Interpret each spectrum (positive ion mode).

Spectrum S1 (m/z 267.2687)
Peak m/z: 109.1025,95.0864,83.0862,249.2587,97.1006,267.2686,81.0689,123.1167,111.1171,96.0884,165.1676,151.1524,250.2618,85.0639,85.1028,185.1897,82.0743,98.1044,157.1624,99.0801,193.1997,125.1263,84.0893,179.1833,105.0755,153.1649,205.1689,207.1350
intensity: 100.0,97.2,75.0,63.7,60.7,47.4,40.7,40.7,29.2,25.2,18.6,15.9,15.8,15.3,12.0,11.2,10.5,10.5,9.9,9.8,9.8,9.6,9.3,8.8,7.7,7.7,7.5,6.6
ion: -,C7H11+ (loss of C11H24O),C6H11+ (loss of C12H24O),C18H33+ (loss of H2O),C7H13+ (loss of C11H22O),C18H35O+ precursor,C6H9+ (loss of C12H26O),C9H15+ (loss of C9H20O),C8H15+ (loss of C10H20O),-,-,-,-,C5H9O+ (loss of C13H26),-,C12H25O+ (loss of C6H10),-,-,-,C6H11O+ (loss of C12H24),-,-,-,-,-,-,-,-
Ion formula C18H35O+; adduct and structure open. Eluted at 371 s.

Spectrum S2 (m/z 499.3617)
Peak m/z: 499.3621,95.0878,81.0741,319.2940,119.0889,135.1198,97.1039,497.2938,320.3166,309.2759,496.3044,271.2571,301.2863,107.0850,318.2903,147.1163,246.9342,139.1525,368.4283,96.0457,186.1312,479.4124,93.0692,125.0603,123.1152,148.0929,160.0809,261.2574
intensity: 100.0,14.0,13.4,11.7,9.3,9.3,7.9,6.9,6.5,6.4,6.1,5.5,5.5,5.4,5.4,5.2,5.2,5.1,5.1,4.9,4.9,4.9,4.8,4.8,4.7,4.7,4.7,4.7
Tentative composition C26H52NaO7+. This ion alone may not settle the call. Eluted at 371 s.

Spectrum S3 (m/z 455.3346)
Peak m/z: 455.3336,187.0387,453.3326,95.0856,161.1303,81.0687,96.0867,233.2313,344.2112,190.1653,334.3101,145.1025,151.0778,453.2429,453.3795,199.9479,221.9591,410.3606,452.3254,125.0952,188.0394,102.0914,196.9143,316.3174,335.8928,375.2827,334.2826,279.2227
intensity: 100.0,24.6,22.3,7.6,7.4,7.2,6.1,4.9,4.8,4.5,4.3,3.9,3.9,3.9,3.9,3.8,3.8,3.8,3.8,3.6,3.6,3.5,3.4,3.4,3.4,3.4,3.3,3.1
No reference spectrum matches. No confident formula. Small ions: 95.0856 C7H11+. Eluted at 372 s.

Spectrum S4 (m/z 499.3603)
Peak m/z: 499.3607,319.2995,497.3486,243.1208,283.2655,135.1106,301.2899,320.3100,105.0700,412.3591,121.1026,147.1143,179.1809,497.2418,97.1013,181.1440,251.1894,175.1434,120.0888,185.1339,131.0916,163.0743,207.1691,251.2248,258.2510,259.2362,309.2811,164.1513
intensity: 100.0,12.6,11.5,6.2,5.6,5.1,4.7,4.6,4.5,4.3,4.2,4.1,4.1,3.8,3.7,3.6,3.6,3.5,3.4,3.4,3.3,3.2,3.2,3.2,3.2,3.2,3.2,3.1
Ion formula C26H52NaO7+; adduct and structure open. This ion alone may not settle the call. Eluted at 373 s.

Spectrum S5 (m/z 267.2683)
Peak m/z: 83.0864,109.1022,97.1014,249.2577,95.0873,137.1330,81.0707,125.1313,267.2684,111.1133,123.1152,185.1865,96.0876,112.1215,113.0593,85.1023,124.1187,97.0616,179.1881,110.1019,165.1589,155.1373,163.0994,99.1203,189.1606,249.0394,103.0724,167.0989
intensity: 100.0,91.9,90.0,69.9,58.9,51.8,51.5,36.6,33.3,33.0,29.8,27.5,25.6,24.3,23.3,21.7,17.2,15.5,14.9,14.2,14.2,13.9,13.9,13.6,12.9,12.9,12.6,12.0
Ion formula C18H35O+; adduct and structure open. This scan alone may not settle the call. Eluted at 373 s.

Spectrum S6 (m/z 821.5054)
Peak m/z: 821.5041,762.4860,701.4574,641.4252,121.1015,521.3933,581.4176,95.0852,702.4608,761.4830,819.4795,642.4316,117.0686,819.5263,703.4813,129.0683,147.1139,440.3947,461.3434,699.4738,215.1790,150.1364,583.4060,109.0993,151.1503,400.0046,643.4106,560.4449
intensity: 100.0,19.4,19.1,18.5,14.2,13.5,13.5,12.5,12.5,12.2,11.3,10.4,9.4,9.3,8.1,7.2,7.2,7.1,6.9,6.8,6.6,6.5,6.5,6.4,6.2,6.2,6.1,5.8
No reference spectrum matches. No confident formula. Neutral losses: C2H4O2 to 761.4830. Small ions: 121.1015 C9H13+, 95.0852 C7H11+. Eluted at 375 s.

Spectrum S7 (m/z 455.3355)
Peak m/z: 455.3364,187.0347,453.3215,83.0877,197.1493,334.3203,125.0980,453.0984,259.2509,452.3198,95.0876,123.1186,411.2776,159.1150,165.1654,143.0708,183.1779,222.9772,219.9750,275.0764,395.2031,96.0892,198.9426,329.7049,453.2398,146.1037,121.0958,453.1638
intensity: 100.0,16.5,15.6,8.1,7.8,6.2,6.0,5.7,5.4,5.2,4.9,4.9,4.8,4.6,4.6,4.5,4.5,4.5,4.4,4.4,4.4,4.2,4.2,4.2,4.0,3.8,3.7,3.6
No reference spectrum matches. No confident formula. Small ions: 143.0708 C7H11O3+. Eluted at 376 s.

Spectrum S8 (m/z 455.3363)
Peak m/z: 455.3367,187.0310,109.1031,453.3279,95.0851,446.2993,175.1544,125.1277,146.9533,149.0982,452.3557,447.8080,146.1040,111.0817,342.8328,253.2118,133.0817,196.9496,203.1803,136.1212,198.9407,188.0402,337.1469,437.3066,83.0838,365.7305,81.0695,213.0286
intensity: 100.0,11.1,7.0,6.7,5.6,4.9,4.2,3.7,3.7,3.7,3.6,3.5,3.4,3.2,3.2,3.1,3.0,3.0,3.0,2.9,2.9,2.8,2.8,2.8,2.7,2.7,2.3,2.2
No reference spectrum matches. No confident formula. Small ions: 95.0851 C7H11+, 81.0695 C6H9+. Eluted at 378 s.

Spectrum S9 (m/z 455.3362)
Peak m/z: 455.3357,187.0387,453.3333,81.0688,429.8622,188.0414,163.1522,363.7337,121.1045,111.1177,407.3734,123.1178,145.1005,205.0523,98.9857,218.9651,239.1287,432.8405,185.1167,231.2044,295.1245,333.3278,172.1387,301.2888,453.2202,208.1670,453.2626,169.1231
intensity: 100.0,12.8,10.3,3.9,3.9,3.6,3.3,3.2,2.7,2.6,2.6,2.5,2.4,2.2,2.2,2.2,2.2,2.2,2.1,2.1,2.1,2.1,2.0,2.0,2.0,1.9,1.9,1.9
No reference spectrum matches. No confident formula. Small ions: 169.1231 C10H17O2+, 145.1005 C11H13+, 123.1178 C9H15+, 111.1177 C8H15+. Eluted at 378 s.

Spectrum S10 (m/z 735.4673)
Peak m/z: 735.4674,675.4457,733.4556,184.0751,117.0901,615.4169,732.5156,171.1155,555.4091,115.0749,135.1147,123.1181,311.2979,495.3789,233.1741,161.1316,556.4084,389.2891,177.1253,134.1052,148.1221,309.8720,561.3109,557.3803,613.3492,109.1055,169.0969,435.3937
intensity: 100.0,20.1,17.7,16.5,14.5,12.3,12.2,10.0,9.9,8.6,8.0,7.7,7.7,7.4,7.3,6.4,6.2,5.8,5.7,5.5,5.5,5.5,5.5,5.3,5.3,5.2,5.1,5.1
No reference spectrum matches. No confident formula. Neutral losses: C2H4O2 to 675.4457. Small ions: 161.1316 C12H17+. Eluted at 380 s.

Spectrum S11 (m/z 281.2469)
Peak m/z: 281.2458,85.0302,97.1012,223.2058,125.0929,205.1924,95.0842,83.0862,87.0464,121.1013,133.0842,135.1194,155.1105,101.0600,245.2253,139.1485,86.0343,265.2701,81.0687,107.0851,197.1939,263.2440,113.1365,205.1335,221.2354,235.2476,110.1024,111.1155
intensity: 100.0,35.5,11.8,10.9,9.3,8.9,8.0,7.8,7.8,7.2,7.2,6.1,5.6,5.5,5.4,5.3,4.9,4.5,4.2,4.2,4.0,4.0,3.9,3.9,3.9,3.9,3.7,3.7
Tentative composition C18H33O2+. Eluted at 380 s.

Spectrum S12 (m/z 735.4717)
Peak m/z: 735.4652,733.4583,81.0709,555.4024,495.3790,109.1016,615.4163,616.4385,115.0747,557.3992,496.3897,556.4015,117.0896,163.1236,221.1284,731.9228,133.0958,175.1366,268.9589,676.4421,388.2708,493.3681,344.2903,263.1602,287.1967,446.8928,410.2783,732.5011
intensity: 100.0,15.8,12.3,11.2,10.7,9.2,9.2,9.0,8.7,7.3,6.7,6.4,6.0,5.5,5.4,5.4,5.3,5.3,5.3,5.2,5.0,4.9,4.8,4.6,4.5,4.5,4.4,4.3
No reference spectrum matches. No confident formula. Small ions: 109.1016 C8H13+, 81.0709 C6H9+. Eluted at 382 s.

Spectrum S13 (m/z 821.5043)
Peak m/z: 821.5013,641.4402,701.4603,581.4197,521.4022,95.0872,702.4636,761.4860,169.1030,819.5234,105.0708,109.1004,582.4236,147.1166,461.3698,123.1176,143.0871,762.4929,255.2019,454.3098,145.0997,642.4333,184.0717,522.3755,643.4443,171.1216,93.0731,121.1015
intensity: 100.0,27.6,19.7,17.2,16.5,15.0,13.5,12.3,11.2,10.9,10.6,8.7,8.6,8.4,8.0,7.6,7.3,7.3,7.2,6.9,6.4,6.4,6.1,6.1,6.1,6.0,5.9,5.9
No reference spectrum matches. No confident formula. Neutral losses: C2H4O2 to 761.4860, C6H12O6 to 641.4402. Small ions: 147.1166 C11H15+, 123.1176 C9H15+, 121.1015 C9H13+, 109.1004 C8H13+, 105.0708 C8H9+. Eluted at 382 s.

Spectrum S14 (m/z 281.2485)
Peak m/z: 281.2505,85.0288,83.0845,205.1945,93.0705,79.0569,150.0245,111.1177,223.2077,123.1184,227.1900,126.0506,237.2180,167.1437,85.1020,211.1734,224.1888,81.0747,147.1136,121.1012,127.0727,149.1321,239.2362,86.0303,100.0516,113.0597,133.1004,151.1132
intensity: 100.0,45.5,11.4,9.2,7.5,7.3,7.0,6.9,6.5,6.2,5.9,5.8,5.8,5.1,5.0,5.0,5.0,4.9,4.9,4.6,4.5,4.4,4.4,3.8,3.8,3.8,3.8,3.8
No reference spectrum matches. Candidate ion formulas, none certain: C18H33O2+, score 0.53. If C18H33O2+: assigned ions: 239.2362 C16H31O+, 205.1945 C15H25+, 167.1437 C11H19O+, 149.1321 C11H17+, 133.1004 C10H13+, 121.1012 C9H13+, 113.0597 C6H9O2+, 111.1177 C8H15+, 93.0705 C7H9+, 85.1020 C6H13+, 85.0288 C4H5O2+, 83.0845 C6H11+. Eluted at 383 s.

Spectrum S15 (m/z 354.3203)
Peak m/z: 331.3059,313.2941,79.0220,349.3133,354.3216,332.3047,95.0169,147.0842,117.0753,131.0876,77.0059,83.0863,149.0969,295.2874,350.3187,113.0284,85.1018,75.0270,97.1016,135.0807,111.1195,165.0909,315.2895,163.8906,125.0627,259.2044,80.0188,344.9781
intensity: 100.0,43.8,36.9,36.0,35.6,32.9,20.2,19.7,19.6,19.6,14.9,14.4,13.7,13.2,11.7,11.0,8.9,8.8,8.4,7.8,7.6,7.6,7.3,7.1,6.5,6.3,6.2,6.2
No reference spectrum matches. No confident formula. Small ions: 149.0969 C10H13O+, 135.0807 C9H11O+, 97.1016 C7H13+, 85.1018 C6H13+, 83.0863 C6H11+. Eluted at 383 s.

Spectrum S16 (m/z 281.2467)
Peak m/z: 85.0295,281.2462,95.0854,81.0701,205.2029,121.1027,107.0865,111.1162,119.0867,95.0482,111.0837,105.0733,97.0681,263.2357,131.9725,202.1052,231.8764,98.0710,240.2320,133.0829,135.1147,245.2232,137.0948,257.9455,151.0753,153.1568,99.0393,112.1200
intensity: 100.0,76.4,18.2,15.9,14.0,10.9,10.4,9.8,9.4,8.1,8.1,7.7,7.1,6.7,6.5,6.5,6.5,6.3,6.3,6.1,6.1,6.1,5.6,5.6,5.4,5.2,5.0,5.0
Tentative composition C18H33O2+. This scan alone may not settle the call. Eluted at 384 s.

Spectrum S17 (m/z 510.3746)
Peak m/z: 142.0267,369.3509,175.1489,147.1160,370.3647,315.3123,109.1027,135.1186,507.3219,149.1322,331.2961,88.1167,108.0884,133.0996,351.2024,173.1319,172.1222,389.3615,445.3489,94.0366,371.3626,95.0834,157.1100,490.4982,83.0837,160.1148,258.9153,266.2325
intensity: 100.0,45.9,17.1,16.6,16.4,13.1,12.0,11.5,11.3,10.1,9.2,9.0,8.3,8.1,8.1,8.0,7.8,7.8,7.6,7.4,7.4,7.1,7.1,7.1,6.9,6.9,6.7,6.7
ion: C2H9NO4P+,C27H45+ (loss of C2H8NO4P),C13H19+,C11H15+,-,-,-,-,-,C11H17+,-,-,-,-,-,C13H17+,-,-,-,-,-,-,-,-,-,-,-,-
Tentative composition C29H53NO4P+. This scan alone may not settle the call. Eluted at 385 s.

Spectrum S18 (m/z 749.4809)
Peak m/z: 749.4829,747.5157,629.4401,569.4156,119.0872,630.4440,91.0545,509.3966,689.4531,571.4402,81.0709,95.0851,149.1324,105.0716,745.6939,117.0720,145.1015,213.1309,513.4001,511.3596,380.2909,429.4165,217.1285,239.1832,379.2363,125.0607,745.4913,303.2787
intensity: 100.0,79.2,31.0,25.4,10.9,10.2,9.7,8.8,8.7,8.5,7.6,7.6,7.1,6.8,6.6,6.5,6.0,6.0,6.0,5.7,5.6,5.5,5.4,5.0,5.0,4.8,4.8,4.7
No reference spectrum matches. No confident formula. Neutral losses: C6H12O6 to 569.4156. Small ions: 149.1324 C11H17+, 145.1015 C11H13+, 125.0607 C7H9O2+, 95.0851 C7H11+, 91.0545 C7H7+. Eluted at 385 s.

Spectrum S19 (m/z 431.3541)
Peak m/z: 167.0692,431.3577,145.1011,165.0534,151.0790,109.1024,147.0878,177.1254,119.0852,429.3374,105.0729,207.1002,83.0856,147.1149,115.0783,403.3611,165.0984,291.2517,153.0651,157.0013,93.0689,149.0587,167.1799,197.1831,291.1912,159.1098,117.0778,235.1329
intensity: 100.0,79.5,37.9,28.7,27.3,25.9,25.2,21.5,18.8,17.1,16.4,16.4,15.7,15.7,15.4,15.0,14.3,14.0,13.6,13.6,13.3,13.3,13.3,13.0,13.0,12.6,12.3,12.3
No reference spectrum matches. Candidate ion formulas, none certain: C28H47O3+, score 0.17. Small ions: 167.1799 C12H23+, 145.1011 C11H13+, 119.0852 C9H11+, 83.0856 C6H11+. Eluted at 385 s.

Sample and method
Acquired on: maXis
Study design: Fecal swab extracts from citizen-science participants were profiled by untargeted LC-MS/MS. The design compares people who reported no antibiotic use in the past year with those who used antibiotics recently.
Run type: blank
Method: RP C18 LC-MS/MS positive, maXis qTOF
Dataset: AMG 500 antibiotics 09222016
